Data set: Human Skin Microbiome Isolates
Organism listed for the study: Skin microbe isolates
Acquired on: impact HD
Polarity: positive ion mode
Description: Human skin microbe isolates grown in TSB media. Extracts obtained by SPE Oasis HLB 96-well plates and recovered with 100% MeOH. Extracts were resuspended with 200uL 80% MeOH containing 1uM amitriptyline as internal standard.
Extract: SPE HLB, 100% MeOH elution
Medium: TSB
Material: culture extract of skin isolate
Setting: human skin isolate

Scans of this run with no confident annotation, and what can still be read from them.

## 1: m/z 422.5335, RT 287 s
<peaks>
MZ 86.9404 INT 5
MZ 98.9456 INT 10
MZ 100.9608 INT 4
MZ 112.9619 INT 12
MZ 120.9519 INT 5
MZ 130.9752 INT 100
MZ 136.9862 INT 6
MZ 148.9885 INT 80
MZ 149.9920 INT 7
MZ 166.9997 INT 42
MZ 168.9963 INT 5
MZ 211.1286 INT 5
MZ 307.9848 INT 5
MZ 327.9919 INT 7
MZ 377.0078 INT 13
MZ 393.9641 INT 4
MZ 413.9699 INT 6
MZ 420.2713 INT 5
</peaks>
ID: Reads as inorganic or metal-containing ion. Estimated probability 0.80.

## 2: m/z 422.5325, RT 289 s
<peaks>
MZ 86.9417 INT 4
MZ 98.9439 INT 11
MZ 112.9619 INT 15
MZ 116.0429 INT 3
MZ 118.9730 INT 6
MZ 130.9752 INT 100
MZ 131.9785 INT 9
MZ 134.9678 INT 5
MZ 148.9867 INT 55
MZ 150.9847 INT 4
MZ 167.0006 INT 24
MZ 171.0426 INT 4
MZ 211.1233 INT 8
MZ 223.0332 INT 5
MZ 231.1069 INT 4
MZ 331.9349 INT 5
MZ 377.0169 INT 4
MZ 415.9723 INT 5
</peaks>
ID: Reads as inorganic or metal-containing ion. Estimated probability 0.80.

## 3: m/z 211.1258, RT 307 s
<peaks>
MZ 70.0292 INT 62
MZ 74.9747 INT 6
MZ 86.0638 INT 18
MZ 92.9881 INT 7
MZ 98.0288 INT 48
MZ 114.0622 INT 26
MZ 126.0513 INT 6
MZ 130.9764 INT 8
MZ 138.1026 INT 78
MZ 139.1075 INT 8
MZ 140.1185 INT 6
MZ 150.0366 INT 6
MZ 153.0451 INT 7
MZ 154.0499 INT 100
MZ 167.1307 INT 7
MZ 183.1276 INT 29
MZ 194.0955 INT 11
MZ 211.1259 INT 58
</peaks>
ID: Formula: undetermined. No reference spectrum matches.

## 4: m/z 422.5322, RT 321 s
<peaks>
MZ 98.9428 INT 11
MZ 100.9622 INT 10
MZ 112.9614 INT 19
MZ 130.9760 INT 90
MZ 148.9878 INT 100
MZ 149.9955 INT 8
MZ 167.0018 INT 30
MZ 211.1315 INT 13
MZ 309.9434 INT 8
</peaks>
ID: Reads as inorganic or metal-containing ion. Estimated probability 0.80.

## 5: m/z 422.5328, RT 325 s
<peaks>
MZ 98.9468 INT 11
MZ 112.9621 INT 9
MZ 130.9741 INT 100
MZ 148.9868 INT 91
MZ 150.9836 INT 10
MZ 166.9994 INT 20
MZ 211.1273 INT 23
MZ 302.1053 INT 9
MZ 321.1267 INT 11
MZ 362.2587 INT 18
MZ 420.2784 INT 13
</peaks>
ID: Reads as inorganic or metal-containing ion. Estimated probability 0.80.

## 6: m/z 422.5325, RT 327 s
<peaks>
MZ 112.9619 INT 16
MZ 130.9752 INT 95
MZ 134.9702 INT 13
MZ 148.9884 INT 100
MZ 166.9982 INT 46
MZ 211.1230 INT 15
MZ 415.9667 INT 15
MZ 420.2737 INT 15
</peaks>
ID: Reads as inorganic or metal-containing ion. Estimated probability 0.80.

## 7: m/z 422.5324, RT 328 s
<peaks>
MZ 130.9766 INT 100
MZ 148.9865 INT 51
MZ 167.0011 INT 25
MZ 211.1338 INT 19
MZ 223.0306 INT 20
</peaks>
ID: Reads as inorganic or metal-containing ion. A better scan would help confirm this. Estimated probability 0.78.

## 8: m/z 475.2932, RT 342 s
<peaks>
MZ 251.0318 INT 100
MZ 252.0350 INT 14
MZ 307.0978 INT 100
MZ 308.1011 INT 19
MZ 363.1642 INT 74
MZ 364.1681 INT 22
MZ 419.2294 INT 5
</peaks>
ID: Tentative composition C26H35N8O+. Another ion of the same compound would help confirm this. Much of the strong signal is not assigned to this ion.

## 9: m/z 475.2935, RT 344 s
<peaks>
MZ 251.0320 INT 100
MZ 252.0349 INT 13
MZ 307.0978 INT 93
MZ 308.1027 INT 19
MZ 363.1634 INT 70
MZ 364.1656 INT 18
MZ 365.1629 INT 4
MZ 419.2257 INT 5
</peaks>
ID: Tentative composition C26H35N8O+. Another ion of the same compound would help confirm this. Much of the strong signal is not assigned to this ion.

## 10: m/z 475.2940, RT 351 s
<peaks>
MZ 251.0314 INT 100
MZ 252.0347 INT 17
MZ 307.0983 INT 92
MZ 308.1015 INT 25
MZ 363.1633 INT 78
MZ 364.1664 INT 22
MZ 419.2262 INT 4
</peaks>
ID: Tentative composition C26H35N8O+. Another ion of the same compound would help confirm this. Much of the strong signal is not assigned to this ion.

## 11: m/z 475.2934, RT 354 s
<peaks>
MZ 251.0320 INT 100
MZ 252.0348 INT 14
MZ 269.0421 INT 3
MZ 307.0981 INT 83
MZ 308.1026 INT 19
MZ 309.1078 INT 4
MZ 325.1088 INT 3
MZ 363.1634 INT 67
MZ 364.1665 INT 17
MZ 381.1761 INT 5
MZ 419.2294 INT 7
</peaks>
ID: Tentative composition C26H35N8O+. Another ion of the same compound would help confirm this. Much of the strong signal is not assigned to this ion.

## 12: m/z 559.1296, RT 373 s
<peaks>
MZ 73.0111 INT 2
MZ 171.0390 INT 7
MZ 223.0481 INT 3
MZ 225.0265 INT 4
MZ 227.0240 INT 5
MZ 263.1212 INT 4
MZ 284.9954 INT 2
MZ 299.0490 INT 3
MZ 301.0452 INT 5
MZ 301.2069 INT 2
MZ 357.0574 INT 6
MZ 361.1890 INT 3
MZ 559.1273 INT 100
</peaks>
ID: Tentative composition C26H25ClN6NaO3S+. A better scan would help confirm this. Estimated probability 0.69.
Chance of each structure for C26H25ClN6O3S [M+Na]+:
8% N#CCCN(C1CCCC1)S(=O)(=O)c1ccc(Nc2ncc3c(n2)-c2ccc(Cl)cc2NC(=O)C3)cc1
3% [C-]#[N+]CCN(C1CCCC1)S(=O)(=O)c1ccc(Nc2ncc3c(n2)-c2ccc(Cl)cc2NC(=O)C3)cc1
89% something else
Peak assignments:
m/z 559.1273 precursor
m/z 361.1890 C21H23N5O+•
m/z 263.1212 C14H19N2OS+
m/z 223.0481 C11H8N2NaO2+
m/z 73.0111 C3H5S+

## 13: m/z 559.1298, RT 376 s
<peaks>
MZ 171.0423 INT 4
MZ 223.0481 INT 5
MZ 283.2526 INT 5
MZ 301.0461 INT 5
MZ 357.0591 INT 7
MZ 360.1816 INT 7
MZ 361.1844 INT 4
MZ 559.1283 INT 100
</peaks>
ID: Tentative composition C26H25ClN6NaO3S+. A better scan would help confirm this. Estimated probability 0.69.
Chance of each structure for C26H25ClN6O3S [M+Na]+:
8% N#CCCN(C1CCCC1)S(=O)(=O)c1ccc(Nc2ncc3c(n2)-c2ccc(Cl)cc2NC(=O)C3)cc1
3% [C-]#[N+]CCN(C1CCCC1)S(=O)(=O)c1ccc(Nc2ncc3c(n2)-c2ccc(Cl)cc2NC(=O)C3)cc1
89% something else
Peak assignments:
m/z 559.1283 precursor
m/z 360.1816 C21H22N5O+
m/z 357.0591 C22H13O3S+
m/z 223.0481 C11H8N2NaO2+

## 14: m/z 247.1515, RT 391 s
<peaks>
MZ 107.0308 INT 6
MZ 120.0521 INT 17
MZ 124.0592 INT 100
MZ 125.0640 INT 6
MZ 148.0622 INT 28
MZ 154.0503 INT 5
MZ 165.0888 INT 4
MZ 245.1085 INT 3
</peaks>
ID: Formula: undetermined. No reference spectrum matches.

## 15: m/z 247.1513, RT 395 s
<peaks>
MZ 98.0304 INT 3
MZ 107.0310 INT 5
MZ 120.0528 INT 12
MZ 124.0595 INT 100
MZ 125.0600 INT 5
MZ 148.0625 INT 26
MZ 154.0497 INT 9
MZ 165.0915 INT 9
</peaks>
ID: Formula: undetermined. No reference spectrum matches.

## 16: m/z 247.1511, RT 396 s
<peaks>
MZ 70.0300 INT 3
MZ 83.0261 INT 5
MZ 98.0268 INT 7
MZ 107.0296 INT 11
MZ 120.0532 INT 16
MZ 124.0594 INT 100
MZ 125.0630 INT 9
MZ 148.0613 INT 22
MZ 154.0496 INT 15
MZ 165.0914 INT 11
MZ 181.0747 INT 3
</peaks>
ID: Formula: undetermined. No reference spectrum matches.

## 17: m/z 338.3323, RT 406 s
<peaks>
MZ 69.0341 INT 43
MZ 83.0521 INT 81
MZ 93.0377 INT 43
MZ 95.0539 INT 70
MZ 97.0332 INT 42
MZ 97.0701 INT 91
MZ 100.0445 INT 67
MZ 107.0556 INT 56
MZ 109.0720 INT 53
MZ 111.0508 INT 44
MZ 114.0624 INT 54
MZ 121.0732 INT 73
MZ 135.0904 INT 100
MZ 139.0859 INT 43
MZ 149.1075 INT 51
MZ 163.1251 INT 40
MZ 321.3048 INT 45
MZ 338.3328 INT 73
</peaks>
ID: Precursor loses NH3 to 321.3048. Formula: undetermined. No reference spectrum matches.

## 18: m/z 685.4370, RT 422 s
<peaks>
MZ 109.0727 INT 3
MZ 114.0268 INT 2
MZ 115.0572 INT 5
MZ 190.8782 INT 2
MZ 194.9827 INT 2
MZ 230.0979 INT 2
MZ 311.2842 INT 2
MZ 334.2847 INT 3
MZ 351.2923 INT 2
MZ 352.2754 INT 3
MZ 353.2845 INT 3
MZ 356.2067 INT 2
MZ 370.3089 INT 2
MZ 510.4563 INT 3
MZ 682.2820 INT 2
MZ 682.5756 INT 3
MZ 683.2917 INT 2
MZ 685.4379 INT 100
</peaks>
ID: Composition C42H63NaO4P+; not identified further. Another ion of the same compound would help confirm this.

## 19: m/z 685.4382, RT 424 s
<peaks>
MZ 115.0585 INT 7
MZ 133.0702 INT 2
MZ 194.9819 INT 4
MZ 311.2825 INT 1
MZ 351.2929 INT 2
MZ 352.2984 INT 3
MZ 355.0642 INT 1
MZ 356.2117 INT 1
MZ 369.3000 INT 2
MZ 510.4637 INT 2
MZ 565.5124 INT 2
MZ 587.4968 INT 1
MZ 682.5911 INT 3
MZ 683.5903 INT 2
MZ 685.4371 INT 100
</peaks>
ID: Tentative composition C42H63NaO4P+. Another ion of the same compound would help confirm this.

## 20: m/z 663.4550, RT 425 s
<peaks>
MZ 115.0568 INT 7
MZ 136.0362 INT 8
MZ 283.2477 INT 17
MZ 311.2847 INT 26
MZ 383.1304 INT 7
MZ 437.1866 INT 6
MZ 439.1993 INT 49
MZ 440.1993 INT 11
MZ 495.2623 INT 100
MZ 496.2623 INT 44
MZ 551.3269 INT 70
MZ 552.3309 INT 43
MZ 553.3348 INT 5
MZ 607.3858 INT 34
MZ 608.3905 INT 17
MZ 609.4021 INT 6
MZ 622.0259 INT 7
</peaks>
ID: Composition C42H64O4P+; not identified further. A better scan would help confirm this.

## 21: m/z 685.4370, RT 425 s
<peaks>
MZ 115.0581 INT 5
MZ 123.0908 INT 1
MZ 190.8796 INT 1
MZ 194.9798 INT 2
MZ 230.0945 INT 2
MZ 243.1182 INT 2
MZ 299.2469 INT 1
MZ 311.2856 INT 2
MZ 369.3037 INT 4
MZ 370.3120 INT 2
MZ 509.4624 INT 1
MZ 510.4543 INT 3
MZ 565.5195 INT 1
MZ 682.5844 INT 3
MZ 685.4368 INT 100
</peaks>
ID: Composition C42H63NaO4P+; not identified further. Another ion of the same compound would help confirm this.

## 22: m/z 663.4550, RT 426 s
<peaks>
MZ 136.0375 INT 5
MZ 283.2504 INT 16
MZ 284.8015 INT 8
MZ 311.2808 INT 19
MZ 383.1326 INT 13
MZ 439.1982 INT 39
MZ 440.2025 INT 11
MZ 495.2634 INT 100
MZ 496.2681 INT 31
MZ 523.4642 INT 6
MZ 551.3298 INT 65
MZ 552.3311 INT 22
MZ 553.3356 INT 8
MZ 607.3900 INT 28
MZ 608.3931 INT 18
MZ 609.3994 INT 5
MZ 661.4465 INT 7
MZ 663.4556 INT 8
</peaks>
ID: Composition C42H64O4P+; not identified further. A better scan would help confirm this.

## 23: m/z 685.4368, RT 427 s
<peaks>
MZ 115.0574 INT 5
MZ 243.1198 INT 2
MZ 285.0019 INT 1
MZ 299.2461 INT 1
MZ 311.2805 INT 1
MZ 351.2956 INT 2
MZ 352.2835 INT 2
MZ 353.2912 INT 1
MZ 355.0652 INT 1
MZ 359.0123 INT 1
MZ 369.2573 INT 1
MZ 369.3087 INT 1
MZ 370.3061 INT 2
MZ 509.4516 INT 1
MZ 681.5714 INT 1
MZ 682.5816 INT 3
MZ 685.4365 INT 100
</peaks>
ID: Composition C42H63NaO4P+; not identified further. Another ion of the same compound would help confirm this.

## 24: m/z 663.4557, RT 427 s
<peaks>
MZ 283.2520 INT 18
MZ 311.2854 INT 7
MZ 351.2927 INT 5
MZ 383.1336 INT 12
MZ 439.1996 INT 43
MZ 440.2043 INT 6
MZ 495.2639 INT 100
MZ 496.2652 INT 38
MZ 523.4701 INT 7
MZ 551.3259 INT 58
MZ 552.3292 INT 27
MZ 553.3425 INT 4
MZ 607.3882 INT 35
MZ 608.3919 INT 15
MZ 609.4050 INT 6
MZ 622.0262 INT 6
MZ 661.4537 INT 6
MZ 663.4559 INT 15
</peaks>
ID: Likely Tris(2,4-di-tert-butylphenyl)phosphate, CC(C)(C)c1ccc(OP(=O)(Oc2ccc(C(C)(C)C)cc2C(C)(C)C)Oc2ccc(C(C)(C)C)cc2C(C)(C)C)c(C(C)(C)C)c1 (C42H63O4P, [M+H]+).

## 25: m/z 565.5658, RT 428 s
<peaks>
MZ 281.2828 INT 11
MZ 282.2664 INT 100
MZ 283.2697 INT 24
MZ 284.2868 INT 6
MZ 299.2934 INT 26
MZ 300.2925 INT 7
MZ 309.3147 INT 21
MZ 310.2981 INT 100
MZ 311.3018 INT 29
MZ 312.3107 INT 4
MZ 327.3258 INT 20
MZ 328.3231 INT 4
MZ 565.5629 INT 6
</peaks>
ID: Formula candidates: C36H73N2O2+, score 0.23. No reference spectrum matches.
